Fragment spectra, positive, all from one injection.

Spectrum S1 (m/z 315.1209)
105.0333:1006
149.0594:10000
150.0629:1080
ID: Likely Diethylene glycol dibenzoate, O=C(OCCOCCOC(=O)c1ccccc1)c1ccccc1 (C18H18O5, [M+H]+). tR 5.4 min.
Ranked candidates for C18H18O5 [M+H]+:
- 0.75 Diethylene glycol dibenzoate, O=C(OCCOCCOC(=O)c1ccccc1)c1ccccc1
- 0.25 none of these
Assigned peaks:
- m/z 105.0333 C7H5O+ benzoyl
- m/z 149.0594 C9H9O2+ (*CCOC(=O)c1ccccc1)

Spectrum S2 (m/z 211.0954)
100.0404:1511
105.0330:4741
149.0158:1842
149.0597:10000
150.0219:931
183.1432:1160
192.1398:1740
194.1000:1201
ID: Tentatively 2-(2-Hydroxyethoxy)ethyl benzoate, O=C(OCCOCCO)c1ccccc1 (C11H14O4, [M+H]+). tR 5.4 min.
Ranked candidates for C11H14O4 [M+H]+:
- 0.65 2-(2-Hydroxyethoxy)ethyl benzoate, O=C(OCCOCCO)c1ccccc1
- 0.35 none of these
Assigned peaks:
- m/z 105.0330 C7H5O+
- m/z 149.0597 C9H9O2+

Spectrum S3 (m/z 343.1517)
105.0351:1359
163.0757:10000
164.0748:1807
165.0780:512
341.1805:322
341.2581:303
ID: Tentatively Di(propylene glycol) dibenzoate, CC(COCC(C)OC(=O)c1ccccc1)OC(=O)c1ccccc1 (C20H22O5, [M+H]+). Class: Benzene and substituted derivatives. tR 5.4 min.
Ranked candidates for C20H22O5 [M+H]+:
- 0.60 Di(propylene glycol) dibenzoate, CC(COCC(C)OC(=O)c1ccccc1)OC(=O)c1ccccc1
- 0.11 2-(2-benzoyloxypropoxy)propyl benzoate, CC(COC(=O)c1ccccc1)OCC(C)OC(=O)c1ccccc1
- 0.10 3-(3-benzoyloxypropoxy)propyl benzoate, O=C(OCCCOCCCOC(=O)c1ccccc1)c1ccccc1
- 0.09 2-(1-benzoyloxypropan-2-yloxy)propyl benzoate, CC(COC(=O)c1ccccc1)OC(C)COC(=O)c1ccccc1
- 0.10 none of these
Assigned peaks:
- m/z 105.0351 C7H5O+
- m/z 163.0757 C10H11O2+

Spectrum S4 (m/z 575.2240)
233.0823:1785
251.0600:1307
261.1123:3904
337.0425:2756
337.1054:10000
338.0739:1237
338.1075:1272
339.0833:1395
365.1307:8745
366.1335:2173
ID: C31H36NaO9+; most likely C31H36O9 as [M+Na]+. No structure assigned. tR 5.5 min.
Assigned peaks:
- m/z 233.0823 C13H13O4+

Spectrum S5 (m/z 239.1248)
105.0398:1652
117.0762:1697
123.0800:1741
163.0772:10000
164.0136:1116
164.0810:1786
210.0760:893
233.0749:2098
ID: C13H19O4+; most likely C13H18O4 as [M+H]+. No structure assigned. Class: Benzene and substituted derivatives. A better scan would help confirm this. tR 5.5 min.
Ranked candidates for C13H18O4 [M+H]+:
- 0.30 1-(2-hydroxypropoxy)propan-2-yl benzoate, CC(O)COCC(C)OC(=O)c1ccccc1
- 0.11 3-(3-hydroxypropoxy)propyl benzoate, O=C(OCCCOCCCO)c1ccccc1
- 0.05 2-(2-hydroxypropoxy)propyl benzoate, CC(O)COC(C)COC(=O)c1ccccc1
- 0.05 1-(1-hydroxypropan-2-yloxy)propan-2-yl benzoate, CC(CO)OCC(C)OC(=O)c1ccccc1
- 0.03 2-(1-hydroxypropan-2-yloxy)propyl benzoate, CC(CO)OC(C)COC(=O)c1ccccc1
- 0.46 none of these
Assigned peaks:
- m/z 123.0800 C8H11O+
- m/z 163.0772 C10H11O2+

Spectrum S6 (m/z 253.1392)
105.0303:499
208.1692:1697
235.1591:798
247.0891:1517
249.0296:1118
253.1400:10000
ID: The ion is C12H22NaO4+. Another ion of the same compound would help confirm this. tR 5.7 min.

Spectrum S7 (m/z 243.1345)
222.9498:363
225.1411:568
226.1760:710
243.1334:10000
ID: The ion is C14H20NaO2+. Another ion of the same compound would help confirm this. tR 5.7 min.

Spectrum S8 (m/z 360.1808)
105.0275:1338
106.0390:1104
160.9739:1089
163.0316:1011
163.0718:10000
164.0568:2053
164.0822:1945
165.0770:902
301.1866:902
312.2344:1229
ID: The ion is C20H26NO5+. A better scan would help confirm this. Much of the strong signal is not assigned to this ion. tR 5.8 min.

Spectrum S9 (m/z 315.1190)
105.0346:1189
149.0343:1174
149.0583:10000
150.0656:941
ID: Likely Diethylene glycol dibenzoate, O=C(OCCOCCOC(=O)c1ccccc1)c1ccccc1 (C18H18O5, [M+H]+). A better scan would help confirm this. tR 5.9 min.
Ranked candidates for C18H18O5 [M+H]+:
- 0.80 Diethylene glycol dibenzoate, O=C(OCCOCCOC(=O)c1ccccc1)c1ccccc1
- 0.20 none of these
Assigned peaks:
- m/z 105.0346 C7H5O+ benzoyl
- m/z 149.0583 C9H9O2+ (*CCOC(=O)c1ccccc1)

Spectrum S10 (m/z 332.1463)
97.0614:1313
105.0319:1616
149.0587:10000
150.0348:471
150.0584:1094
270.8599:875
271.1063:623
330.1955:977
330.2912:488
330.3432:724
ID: Diethylene glycol dibenzoate, O=C(OCCOCCOC(=O)c1ccccc1)c1ccccc1; C18H18O5, [M+NH4]+. No standard was run. Class: Benzene and substituted derivatives. A better scan would help confirm this. tR 5.9 min.
Ranked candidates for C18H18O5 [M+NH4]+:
- 0.91 Diethylene glycol dibenzoate, O=C(OCCOCCOC(=O)c1ccccc1)c1ccccc1
- 0.09 none of these
Assigned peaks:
- m/z 105.0319 C7H5O+ benzoyl
- m/z 149.0587 C9H9O2+ (*CCOC(=O)c1ccccc1)

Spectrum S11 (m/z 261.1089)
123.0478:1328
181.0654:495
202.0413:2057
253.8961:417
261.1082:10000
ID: The ion is C13H18NaO4+. Another ion of the same compound would help confirm this. tR 6.0 min.

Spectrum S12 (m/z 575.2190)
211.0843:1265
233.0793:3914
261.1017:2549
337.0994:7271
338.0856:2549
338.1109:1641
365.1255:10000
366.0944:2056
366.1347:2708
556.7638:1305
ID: Tentative composition C31H36NaO9+. A better scan would help confirm this. tR 6.0 min.
Assigned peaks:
- m/z 365.1255 C18H21O8+

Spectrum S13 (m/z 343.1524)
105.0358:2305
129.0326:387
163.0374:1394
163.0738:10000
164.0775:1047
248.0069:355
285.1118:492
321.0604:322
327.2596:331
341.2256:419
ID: [M+H]+ of C20H22O5; probably Di(propylene glycol) dibenzoate, CC(COCC(C)OC(=O)c1ccccc1)OC(=O)c1ccccc1 or a near isomer. Class: Benzene and substituted derivatives. A better scan would help confirm this. tR 6.0 min.
Ranked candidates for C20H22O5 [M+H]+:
- 0.35 Di(propylene glycol) dibenzoate, CC(COCC(C)OC(=O)c1ccccc1)OC(=O)c1ccccc1
- 0.08 2-(2-benzoyloxypropoxy)propyl benzoate, CC(COC(=O)c1ccccc1)OCC(C)OC(=O)c1ccccc1
- 0.07 3-(3-benzoyloxypropoxy)propyl benzoate, O=C(OCCCOCCCOC(=O)c1ccccc1)c1ccccc1
- 0.06 2-(1-benzoyloxypropan-2-yloxy)propyl benzoate, CC(COC(=O)c1ccccc1)OC(C)COC(=O)c1ccccc1
- 0.44 none of these
Assigned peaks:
- m/z 163.0374 C9H7O3+
- m/z 163.0738 C10H11O2+
- m/z 285.1118 C17H17O4+

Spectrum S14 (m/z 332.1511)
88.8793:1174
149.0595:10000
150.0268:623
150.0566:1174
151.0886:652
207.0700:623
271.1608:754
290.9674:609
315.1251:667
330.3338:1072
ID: Tentative composition C18H22NO5+. A better scan would help confirm this. tR 6.0 min.
Ranked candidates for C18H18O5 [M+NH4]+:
- 0.29 Diethylene glycol dibenzoate, O=C(OCCOCCOC(=O)c1ccccc1)c1ccccc1
- 0.71 none of these
Assigned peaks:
- m/z 149.0595 C9H9O2+
- m/z 150.0566 C8H8NO2+
- m/z 315.1251 C18H19O5+

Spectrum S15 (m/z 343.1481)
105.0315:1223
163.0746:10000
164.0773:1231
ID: Tentative formulas, best first: C15H23N2O7+ 0.12. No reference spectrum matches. tR 6.0 min.

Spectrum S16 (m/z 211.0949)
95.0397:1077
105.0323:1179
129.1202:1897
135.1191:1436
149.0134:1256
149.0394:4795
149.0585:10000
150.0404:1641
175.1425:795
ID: Likely 2-(2-Hydroxyethoxy)ethyl benzoate, O=C(OCCOCCO)c1ccccc1 (C11H14O4, [M+H]+). tR 6.1 min.

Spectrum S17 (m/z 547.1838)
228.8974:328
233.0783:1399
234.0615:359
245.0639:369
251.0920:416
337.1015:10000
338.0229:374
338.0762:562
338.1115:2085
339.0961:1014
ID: Tentative formulas, best first: C25H31N4O8S+ 0.12. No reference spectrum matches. tR 6.1 min.

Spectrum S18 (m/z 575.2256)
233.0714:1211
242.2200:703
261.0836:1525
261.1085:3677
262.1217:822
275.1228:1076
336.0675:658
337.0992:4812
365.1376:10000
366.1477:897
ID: C31H36NaO9+; most likely C31H36O9 as [M+Na]+. No structure assigned. A better scan would help confirm this. tR 6.3 min.
Assigned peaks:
- m/z 261.1085 C13H18NaO4+
- m/z 275.1228 C14H20NaO4+

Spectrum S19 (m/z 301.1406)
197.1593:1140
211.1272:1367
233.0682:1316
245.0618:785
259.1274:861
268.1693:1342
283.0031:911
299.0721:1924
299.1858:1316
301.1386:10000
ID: Tentative composition C16H22NaO4+. A better scan would help confirm this. tR 6.3 min.

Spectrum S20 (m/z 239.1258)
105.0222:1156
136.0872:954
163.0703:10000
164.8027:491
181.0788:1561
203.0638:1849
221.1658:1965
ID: The ion is C13H19O4+. A better scan would help confirm this. Much of the strong signal is not assigned to this ion. tR 6.4 min.

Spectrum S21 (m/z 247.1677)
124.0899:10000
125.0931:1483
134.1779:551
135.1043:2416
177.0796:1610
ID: Tentative composition C16H23O2+. A better scan would help confirm this. tR 6.4 min.

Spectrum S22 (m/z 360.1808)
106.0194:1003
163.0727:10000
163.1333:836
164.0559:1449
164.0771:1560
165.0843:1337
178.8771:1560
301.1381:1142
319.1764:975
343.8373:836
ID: The ion is C20H26NO5+. A better scan would help confirm this. Much of the strong signal is not assigned to this ion. tR 6.5 min.

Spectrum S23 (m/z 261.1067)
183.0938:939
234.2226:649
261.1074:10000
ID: Tentative composition C13H18NaO4+. Another ion of the same compound would help confirm this. tR 6.5 min.

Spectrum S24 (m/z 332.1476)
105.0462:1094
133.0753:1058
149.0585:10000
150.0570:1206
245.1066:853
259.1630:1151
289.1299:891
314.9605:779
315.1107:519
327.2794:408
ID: C18H22NO5+; most likely C18H18O5 as [M+NH4]+. No structure assigned. A better scan would help confirm this. tR 6.5 min.
Ranked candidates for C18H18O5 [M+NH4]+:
- 0.32 Diethylene glycol dibenzoate, O=C(OCCOCCOC(=O)c1ccccc1)c1ccccc1
- 0.68 none of these
Assigned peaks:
- m/z 149.0585 C9H9O2+

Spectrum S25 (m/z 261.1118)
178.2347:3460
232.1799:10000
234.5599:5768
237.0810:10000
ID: The ion is C13H18NaO4+. Another ion of the same compound would help confirm this. tR 6.5 min.

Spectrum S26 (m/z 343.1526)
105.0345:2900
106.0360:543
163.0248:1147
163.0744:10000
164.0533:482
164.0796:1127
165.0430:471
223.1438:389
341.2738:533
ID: Tentatively Di(propylene glycol) dibenzoate, CC(COCC(C)OC(=O)c1ccccc1)OC(=O)c1ccccc1 (C20H22O5, [M+H]+). A better scan would help confirm this. tR 6.6 min.
Ranked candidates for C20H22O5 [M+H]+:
- 0.59 Di(propylene glycol) dibenzoate, CC(COCC(C)OC(=O)c1ccccc1)OC(=O)c1ccccc1
- 0.07 2-(2-benzoyloxypropoxy)propyl benzoate, CC(COC(=O)c1ccccc1)OCC(C)OC(=O)c1ccccc1
- 0.04 3-(3-benzoyloxypropoxy)propyl benzoate, O=C(OCCCOCCCOC(=O)c1ccccc1)c1ccccc1
- 0.30 none of these
Assigned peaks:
- m/z 105.0345 C7H5O+
- m/z 163.0744 C10H11O2+

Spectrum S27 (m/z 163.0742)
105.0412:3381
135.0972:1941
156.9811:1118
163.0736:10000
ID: Tentative composition C10H11O2+. Possibly formed in the source. tR 6.6 min.

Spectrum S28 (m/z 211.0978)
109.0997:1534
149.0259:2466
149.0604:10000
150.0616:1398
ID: Tentatively 2-(2-Hydroxyethoxy)ethyl benzoate, O=C(OCCOCCO)c1ccccc1 (C11H14O4, [M+H]+). Class: Benzene and substituted derivatives. A better scan would help confirm this. tR 6.6 min.
Ranked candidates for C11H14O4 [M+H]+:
- 0.68 2-(2-Hydroxyethoxy)ethyl benzoate, O=C(OCCOCCO)c1ccccc1
- 0.32 none of these
Assigned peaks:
- m/z 109.0997 C8H13+
- m/z 149.0604 C9H9O2+

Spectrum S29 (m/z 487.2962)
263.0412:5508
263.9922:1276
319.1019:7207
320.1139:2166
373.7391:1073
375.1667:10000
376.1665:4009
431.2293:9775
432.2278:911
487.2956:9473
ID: Tentative composition C29H44O4P+. A better scan would help confirm this. Much of the strong signal is not assigned to this ion. tR 6.8 min.

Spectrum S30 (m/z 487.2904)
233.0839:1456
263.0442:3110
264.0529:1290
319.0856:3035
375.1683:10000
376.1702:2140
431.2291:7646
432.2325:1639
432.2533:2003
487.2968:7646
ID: Tentative composition C29H44O4P+. A better scan would help confirm this. tR 6.8 min.

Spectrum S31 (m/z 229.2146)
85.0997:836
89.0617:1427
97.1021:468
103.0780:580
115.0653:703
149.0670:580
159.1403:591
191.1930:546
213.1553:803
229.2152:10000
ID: The ion is C14H29O2+. tR 7.0 min.

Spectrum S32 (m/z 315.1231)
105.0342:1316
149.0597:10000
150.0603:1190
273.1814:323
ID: Likely Diethylene glycol dibenzoate, O=C(OCCOCCOC(=O)c1ccccc1)c1ccccc1 (C18H18O5, [M+H]+). tR 7.0 min.
Ranked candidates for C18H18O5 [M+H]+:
- 0.89 Diethylene glycol dibenzoate, O=C(OCCOCCOC(=O)c1ccccc1)c1ccccc1
- 0.11 none of these
Assigned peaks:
- m/z 105.0342 C7H5O+ benzoyl
- m/z 149.0597 C9H9O2+ (*CCOC(=O)c1ccccc1)

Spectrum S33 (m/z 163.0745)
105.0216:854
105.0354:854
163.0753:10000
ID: Tentative composition C10H11O2+. A better scan would help confirm this. tR 7.1 min.

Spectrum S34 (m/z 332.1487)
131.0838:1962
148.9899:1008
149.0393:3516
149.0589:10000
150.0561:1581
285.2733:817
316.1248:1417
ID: [M+NH4]+ of C18H18O5; probably Diethylene glycol dibenzoate, O=C(OCCOCCOC(=O)c1ccccc1)c1ccccc1 or a near isomer. tR 7.1 min.
Ranked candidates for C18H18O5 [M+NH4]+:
- 0.41 Diethylene glycol dibenzoate, O=C(OCCOCCOC(=O)c1ccccc1)c1ccccc1
- 0.59 none of these
Assigned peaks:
- m/z 131.0838 C10H11+
- m/z 149.0589 C9H9O2+
- m/z 150.0561 C8H8NO2+

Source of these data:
MS platform: maXis
Method: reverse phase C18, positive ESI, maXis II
Run type: blank
Project: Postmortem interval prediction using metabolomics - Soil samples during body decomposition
